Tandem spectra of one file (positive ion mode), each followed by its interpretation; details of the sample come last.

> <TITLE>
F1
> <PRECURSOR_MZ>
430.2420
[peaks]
430.2408|100 "C21H36NO8+ (precursor)"
216.1239|81 "C10H18NO4+"
351.9649|12
411.0091|10
290.3310|10
322.9481|10
191.0554|10 "C7H11O6+"
371.3725|9
165.0928|9 "C10H13O2+"
368.8762|8
159.0624|8
343.9663|7
405.0630|7
282.9067|7
//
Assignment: [M+H]+ of C21H35NO8, probably COC(=O)CCC(=O)OCCN1C(C)(C)CC(OC(=O)CCC(=O)OC)CC1(C)C. This scan alone may not settle the call. Observed at 179 s.
Ranked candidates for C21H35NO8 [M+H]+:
- COC(=O)CCC(=O)OCCN1C(C)(C)CC(OC(=O)CCC(=O)OC)CC1(C)C: 0.71
- other: 0.29

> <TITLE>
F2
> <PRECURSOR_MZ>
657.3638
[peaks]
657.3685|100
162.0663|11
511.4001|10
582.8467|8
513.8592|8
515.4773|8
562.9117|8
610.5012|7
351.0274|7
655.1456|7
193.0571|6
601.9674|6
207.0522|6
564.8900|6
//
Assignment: Tentative composition C28H58NaO15+. This ion alone may not settle the call. Observed at 183 s.

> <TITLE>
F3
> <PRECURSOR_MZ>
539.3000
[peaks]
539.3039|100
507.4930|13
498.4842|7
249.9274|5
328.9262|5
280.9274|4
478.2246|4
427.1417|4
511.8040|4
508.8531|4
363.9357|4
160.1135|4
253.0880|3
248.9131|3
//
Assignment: Tentative composition C23H48NaO12+. This ion alone may not settle the call. Observed at 183 s.

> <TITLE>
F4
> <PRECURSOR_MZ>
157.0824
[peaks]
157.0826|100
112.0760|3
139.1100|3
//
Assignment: Tentative composition C6H14NaO3+. This ion alone may not settle the call. Observed at 187 s.

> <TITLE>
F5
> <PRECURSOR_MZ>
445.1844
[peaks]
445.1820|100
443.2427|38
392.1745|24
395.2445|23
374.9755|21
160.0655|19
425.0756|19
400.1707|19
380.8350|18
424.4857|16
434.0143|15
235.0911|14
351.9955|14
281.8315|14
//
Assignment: Tentative composition C22H30NaO8+. This ion alone may not settle the call. Much of the strong signal is not assigned to this ion. Observed at 188 s.

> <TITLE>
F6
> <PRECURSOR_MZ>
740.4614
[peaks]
740.4628|100 "C32H70NO17+ (precursor)"
133.0855|17 "C6H13O3+ (*CCOCCOCCO)"
723.4344|17 "C32H67O17+ (NH3 lost)"
177.1110|14 "C8H17O4+ (*CCOCCOCCOCCO)"
89.0617|6
221.1391|3 "C10H21O5+ (*CCOCCOCCOCCOCCO)"
724.4413|3 "C31H66NO17+ (CH4 lost)"
87.0452|2 "C4H7O2+"
178.1151|2
133.1100|2
284.1764|1
353.2159|1 "C16H33O8+ (*CCOCCOCCOCCOCCOCCOCCOCCO)"
134.0888|1
240.1559|1
//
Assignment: [M+NH4]+ of C32H66O17, probably HO-PEG16-OH, OCCOCCOCCOCCOCCOCCOCCOCCOCCOCCOCCOCCOCCOCCOCCOCCO. This scan alone may not settle the call. Observed at 189 s.
Ranked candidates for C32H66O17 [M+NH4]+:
- HO-PEG16-OH, OCCOCCOCCOCCOCCOCCOCCOCCOCCOCCOCCOCCOCCOCCOCCOCCO: 0.81
- other: 0.19

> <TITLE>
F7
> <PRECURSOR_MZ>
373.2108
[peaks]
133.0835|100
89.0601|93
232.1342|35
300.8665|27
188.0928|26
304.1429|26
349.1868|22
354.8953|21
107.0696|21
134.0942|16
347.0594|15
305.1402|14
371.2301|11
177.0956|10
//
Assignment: Tentative composition C15H33O10+. This scan alone may not settle the call. Much of the strong signal is not assigned to this ion. Observed at 190 s.

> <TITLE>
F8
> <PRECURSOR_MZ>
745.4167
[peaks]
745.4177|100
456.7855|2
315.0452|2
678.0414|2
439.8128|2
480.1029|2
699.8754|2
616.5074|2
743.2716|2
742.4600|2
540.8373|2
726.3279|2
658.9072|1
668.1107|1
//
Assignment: Tentative composition C32H66NaO17+. This ion alone may not settle the call. Observed at 190 s.

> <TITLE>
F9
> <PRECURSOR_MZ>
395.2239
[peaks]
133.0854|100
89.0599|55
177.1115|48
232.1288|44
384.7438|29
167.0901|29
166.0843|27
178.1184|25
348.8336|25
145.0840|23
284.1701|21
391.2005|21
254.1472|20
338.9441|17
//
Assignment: Tentatively Quisinostat, Cn1cc(CNCC2CCN(c3ncc(C(=O)NO)cn3)CC2)c2ccccc21 or a related isomer (C21H26N6O2, [M+H]+). This scan alone may not settle the call. Observed at 194 s.
Ranked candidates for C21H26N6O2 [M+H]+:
- Quisinostat, Cn1cc(CNCC2CCN(c3ncc(C(=O)NO)cn3)CC2)c2ccccc21: 0.35
- other: 0.65

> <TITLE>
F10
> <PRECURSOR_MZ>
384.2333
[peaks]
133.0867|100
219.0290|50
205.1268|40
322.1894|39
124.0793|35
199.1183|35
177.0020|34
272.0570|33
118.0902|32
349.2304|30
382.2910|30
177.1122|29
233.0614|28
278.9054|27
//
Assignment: Tentative composition C18H35NNaO6+. This ion alone may not settle the call. Much of the strong signal is not assigned to this ion. Observed at 194 s.

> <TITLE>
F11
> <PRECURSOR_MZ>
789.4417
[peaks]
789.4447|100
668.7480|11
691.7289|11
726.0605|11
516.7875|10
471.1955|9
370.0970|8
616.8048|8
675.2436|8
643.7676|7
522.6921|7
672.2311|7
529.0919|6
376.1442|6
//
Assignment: Tentative composition C34H70NaO18+. This ion alone may not settle the call. Observed at 194 s.

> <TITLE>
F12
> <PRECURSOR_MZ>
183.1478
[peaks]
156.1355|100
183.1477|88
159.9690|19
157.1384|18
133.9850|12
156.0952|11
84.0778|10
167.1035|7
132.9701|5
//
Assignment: Composition C10H19N2O+; not identified further. This scan alone may not settle the call. Much of the strong signal is not assigned to this ion. Observed at 195 s.

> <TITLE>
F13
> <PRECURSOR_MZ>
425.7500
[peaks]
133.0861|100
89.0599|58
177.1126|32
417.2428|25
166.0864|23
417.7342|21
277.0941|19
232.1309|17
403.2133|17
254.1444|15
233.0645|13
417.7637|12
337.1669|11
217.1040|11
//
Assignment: Low-mass fragments fit 89.0599 C4H9O2+. Observed at 197 s.

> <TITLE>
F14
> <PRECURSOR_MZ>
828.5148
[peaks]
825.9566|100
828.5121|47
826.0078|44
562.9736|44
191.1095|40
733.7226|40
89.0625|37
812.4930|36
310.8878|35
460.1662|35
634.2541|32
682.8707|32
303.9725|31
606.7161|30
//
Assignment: Tentative composition C36H78NO19+. This scan alone may not settle the call. Much of the strong signal is not assigned to this ion. Observed at 197 s.

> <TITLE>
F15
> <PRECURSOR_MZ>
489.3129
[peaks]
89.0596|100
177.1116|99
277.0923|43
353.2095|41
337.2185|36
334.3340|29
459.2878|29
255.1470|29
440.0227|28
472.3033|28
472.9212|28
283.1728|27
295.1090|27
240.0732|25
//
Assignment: Low-mass fragments fit 89.0596 C4H9O2+. Observed at 206 s.

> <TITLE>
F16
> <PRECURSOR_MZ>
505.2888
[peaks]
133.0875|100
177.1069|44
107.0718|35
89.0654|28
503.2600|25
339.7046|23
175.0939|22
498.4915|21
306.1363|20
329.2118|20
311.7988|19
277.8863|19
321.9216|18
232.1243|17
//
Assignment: Tentative composition C21H45O13+. This scan alone may not settle the call. Much of the strong signal is not assigned to this ion. Observed at 208 s.

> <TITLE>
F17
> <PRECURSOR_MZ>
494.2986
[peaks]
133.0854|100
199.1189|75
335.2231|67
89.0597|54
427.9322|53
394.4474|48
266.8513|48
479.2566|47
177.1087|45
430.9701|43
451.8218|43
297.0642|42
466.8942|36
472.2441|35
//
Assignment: Low-mass fragments fit 89.0597 C4H9O2+. Ranked ion formulas (unconfirmed): C23H44NO10+ (score 0.13, explains 42%). Observed at 208 s.

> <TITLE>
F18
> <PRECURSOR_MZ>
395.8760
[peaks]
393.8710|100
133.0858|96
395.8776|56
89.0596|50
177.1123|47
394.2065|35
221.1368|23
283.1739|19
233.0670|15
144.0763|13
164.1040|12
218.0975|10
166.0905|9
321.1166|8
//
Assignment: Low-mass fragments fit 89.0596 C4H9O2+. Observed at 214 s.

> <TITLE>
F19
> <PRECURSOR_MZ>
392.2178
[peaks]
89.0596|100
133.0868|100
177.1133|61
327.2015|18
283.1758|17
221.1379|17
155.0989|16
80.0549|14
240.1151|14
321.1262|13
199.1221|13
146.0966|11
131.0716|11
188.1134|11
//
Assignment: Low-mass fragments fit 89.0596 C4H9O2+. Observed at 214 s.

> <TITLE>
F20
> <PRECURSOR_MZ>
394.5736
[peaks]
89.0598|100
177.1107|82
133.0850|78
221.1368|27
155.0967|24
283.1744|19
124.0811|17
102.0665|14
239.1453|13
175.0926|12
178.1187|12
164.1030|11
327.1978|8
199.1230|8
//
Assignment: Low-mass fragments fit 89.0598 C4H9O2+. Observed at 216 s.

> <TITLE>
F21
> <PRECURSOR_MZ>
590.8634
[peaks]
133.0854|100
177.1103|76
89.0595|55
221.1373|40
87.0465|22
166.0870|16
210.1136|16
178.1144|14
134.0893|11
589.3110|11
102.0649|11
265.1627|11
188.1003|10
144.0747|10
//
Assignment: Low-mass fragments fit 89.0595 C4H9O2+. Observed at 217 s.

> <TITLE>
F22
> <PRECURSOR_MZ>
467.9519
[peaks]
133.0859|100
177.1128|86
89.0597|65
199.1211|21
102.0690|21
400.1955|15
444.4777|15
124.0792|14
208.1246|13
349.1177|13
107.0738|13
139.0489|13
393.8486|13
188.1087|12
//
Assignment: Low-mass fragments fit 89.0597 C4H9O2+. Ranked ion formulas (unconfirmed): C13H18BrCl2KN3O4+ (score 0.31, explains 64%). Observed at 225 s.

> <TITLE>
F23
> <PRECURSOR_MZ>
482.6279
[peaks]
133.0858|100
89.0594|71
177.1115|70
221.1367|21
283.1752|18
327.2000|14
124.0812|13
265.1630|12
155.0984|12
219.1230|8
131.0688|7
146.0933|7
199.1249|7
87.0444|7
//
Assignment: Low-mass fragments fit 89.0594 C4H9O2+, 87.0444 C4H7O2+. Observed at 226 s.

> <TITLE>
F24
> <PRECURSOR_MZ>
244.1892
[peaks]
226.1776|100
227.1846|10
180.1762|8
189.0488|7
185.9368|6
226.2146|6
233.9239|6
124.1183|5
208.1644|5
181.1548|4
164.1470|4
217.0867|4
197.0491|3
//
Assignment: Composition C13H26NO3+; not identified further. This scan alone may not settle the call. Observed at 244 s.

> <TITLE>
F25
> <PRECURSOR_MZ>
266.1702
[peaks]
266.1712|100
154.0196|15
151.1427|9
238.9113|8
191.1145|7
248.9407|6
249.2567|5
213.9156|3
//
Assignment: Tentative composition C13H25NNaO3+. This ion alone may not settle the call. Observed at 245 s.

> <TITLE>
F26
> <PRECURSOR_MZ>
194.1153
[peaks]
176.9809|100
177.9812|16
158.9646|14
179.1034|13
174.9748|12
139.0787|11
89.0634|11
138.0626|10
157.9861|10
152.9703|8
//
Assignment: Tentative composition C11H16NO2+. This scan alone may not settle the call. Much of the strong signal is not assigned to this ion. Observed at 248 s.

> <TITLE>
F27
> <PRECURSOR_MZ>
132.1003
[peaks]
86.0968|100 "C5H12N+ (CH2O2 lost)"
113.9650|70
//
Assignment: C6H14NO2+; most likely C6H13NO2 as [M+H]+. No structure assigned. Likely class: Carboxylic acids and derivatives. This scan alone may not settle the call. Observed at 257 s.
Ranked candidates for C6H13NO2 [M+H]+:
- Leucine, CC(C)CC(N)C(=O)O: 0.40
- Isoleucine, CCC(C)C(N)C(=O)O: 0.09
- other: 0.51

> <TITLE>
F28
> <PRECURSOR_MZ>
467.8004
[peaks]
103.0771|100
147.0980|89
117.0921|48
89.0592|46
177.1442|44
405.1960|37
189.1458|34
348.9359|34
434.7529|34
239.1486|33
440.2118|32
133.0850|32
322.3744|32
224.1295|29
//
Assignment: Low-mass fragments fit 103.0771 C5H11O2+, 89.0592 C4H9O2+. Observed at 266 s.

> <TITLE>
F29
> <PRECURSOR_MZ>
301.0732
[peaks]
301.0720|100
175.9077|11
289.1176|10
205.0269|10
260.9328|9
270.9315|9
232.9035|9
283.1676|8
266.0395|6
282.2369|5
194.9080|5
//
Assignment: Tentative composition C18H15NaOP+. This ion alone may not settle the call. Observed at 270 s.

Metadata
Species: Homo sapiens
Mass spectrometer: maXis
Study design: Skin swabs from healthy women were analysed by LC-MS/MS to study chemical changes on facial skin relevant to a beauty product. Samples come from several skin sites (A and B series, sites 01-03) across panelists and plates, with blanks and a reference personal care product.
Sample: clinical group: healthy; extract: ethanol-water 1:1; method: C18 reverse phase, ESI positive, maXis; material: facial skin swab
Dataset: Shiseido skin samples
